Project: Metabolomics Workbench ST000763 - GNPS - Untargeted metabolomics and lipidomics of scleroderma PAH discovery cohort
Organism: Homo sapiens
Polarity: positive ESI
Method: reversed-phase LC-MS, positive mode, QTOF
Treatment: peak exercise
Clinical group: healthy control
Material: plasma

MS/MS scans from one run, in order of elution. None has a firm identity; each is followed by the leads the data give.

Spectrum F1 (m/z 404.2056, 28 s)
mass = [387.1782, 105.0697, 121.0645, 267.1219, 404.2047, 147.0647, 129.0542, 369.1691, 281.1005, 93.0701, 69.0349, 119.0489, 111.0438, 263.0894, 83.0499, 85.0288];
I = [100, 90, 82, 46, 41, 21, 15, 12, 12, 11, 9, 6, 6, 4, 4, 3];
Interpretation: C22H30NO6+; most likely C22H26O6 as [M+NH4]+. No structure assigned.
Assigned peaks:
- 93.0701: C7H9+
- 105.0697: C8H9+
- 111.0438: C6H7O2+
- 119.0489: C8H7O+
- 121.0645: C8H9O+
- 129.0542: C6H9O3+
- 147.0647: C6H11O4+
- 267.1219: C14H19O5+
- 369.1691: C22H25O5+ loss of H2O + NH3
- 404.2047: precursor
Chance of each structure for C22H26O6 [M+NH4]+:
- Cc1ccc(C2OC3COC(c4ccc(C)cc4)OC3C(C(O)CO)O2)cc1: 0.47
- Cc1cccc(C2OC3COC(c4cccc(C)c4)OC3C(C(O)CO)O2)c1: 0.06
- Cc1ccccc1C1OC2COC(c3ccccc3C)OC2C(C(O)CO)O1: 0.05
- Cc1ccc(C2OCC(C3OC(c4ccc(C)cc4)OC3C(O)CO)O2)cc1: 0.04
- something else: 0.38

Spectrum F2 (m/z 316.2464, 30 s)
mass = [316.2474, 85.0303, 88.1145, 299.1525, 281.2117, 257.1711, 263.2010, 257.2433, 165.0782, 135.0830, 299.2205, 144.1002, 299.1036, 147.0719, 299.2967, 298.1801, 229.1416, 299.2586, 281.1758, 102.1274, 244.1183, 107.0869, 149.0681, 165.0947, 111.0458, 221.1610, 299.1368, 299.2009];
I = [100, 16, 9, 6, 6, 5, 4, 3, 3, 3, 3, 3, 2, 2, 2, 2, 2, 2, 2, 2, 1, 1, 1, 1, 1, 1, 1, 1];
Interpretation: Composition C17H34NO4+; not identified further. This scan alone may not settle the call.

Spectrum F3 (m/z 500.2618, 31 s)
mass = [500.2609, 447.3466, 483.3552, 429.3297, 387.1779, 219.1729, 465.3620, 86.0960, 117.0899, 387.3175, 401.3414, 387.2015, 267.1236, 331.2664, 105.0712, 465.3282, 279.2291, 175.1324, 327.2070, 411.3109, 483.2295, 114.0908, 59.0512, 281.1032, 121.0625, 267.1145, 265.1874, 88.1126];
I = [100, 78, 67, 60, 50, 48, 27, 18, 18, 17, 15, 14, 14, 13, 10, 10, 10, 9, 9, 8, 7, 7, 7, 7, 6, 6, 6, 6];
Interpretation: By mass alone: 88.1126 C5H14N+, 86.0960 C5H12N+. Commonly read as 86.0960 (leucine or isoleucine immonium), though other structures fit.

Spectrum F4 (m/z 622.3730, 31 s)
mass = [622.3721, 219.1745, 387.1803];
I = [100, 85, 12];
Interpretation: Tentative composition C30H54NO12+.

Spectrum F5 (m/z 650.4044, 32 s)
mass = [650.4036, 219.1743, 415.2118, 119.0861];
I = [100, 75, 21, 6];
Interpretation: Formula candidates: C39H56NO7+ (score 0.51, explains 93%); C32H61NO10P+ (score 0.17, explains 100%). Top candidate: [M+H]+ of C39H55NO7. Under C39H56NO7+: main product ions: 415.2118 C24H31O6+, 219.1743 C15H23O+, 119.0861 C9H11+.

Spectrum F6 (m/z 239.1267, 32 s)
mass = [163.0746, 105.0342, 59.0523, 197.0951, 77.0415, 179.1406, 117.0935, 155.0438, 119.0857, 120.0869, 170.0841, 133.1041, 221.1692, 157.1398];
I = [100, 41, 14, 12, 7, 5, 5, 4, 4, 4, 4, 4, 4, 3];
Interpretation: C13H19O4+; most likely C13H18O4 as [M+H]+. No structure assigned. Likely class: Benzene and substituted derivatives. This scan alone may not settle the call.
Assigned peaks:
- 105.0342: C7H5O+
- 163.0746: C10H11O2+ loss of C3H8O2
Chance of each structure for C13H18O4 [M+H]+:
- 1-(2-hydroxypropoxy)propan-2-yl benzoate, CC(O)COCC(C)OC(=O)c1ccccc1: 0.30
- 3-(3-hydroxypropoxy)propyl benzoate, O=C(OCCCOCCCO)c1ccccc1: 0.11
- 2-(2-hydroxypropoxy)propyl benzoate, CC(O)COC(C)COC(=O)c1ccccc1: 0.05
- 1-(1-hydroxypropan-2-yloxy)propan-2-yl benzoate, CC(CO)OCC(C)OC(=O)c1ccccc1: 0.05
- 2-(1-hydroxypropan-2-yloxy)propyl benzoate, CC(CO)OC(C)COC(=O)c1ccccc1: 0.03
- something else: 0.46

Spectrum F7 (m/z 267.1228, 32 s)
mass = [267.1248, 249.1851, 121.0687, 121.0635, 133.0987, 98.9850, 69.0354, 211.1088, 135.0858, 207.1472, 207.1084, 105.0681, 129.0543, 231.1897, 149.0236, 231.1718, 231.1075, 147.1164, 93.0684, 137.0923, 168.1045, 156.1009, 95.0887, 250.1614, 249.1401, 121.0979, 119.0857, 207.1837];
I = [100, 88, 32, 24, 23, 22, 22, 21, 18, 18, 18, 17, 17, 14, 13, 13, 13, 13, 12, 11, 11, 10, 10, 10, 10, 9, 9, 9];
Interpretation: By mass alone: 147.1164 C11H15+, 119.0857 C9H11+.

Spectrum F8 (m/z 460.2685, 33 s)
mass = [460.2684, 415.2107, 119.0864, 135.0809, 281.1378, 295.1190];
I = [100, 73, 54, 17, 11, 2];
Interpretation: Tentative composition C26H38NO6+.
Assigned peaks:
- 119.0864: C9H11+
- 135.0809: C9H11O+
- 281.1378: C15H21O5+
- 415.2107: C24H31O6+ loss of C2H7N
- 460.2684: precursor
